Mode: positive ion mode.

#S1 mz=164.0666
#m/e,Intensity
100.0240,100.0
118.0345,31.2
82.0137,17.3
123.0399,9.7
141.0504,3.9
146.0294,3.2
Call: Reads as magnesium adduct ion (MgC6H10N3O+). Estimated probability 0.56. Observed at 35 s.

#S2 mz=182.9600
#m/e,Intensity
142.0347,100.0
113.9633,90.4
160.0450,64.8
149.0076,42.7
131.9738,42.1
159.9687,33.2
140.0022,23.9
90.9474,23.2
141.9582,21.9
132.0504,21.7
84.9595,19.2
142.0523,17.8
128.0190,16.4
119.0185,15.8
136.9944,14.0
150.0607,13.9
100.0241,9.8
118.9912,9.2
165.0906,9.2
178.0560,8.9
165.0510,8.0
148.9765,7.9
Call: Reads as iron adduct ion (FeC3H3N4O2+). This scan alone may not settle the call. Estimated probability 0.92. Observed at 34 s.

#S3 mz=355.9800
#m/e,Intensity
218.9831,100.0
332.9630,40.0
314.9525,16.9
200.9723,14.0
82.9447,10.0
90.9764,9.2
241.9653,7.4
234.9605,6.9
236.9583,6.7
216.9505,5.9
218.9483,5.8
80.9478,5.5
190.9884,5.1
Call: Reads as inorganic or metal-containing ion. Estimated probability 0.80. Observed at 35 s.
